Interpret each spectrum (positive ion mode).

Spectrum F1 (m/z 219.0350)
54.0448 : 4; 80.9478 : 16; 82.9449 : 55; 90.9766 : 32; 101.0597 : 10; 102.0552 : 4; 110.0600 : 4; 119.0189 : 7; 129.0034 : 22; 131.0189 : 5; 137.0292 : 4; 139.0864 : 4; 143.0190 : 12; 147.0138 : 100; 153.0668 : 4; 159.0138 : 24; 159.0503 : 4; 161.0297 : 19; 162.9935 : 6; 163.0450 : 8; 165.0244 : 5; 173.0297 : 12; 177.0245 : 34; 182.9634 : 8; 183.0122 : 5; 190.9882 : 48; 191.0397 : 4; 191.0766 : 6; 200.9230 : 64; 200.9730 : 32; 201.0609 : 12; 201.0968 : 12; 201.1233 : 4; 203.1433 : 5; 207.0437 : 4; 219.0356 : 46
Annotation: Precursor loses C2H2O to 177.0245, CH2O2 to 173.0297, C2H4O2 to 159.0138. RT 2.5 min.

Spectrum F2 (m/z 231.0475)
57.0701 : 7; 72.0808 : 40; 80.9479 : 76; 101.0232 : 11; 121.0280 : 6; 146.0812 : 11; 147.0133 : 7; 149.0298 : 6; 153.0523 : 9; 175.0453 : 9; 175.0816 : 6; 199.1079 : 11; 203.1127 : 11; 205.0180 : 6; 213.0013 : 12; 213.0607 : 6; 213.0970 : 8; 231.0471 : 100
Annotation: Fragments with one fitting formula: 101.0232 C4H5O3+. RT 2.6 min.

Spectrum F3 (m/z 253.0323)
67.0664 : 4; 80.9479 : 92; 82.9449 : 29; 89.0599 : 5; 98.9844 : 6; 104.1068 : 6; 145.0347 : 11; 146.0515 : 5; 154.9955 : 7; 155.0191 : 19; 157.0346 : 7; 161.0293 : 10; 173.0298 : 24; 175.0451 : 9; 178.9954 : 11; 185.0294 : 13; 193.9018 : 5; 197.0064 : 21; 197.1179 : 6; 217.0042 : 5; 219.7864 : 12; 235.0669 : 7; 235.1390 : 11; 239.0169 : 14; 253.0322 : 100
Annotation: No confident match or formula. RT 2.8 min.

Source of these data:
Source given for the study: environmental samples
Study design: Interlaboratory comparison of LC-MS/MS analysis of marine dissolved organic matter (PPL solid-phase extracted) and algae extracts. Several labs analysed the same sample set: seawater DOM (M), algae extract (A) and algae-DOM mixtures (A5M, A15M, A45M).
Sample metadata: material: marine dissolved organic matter, PPL extract; method: laboratory 24; extract: PPL solid-phase extraction
Title: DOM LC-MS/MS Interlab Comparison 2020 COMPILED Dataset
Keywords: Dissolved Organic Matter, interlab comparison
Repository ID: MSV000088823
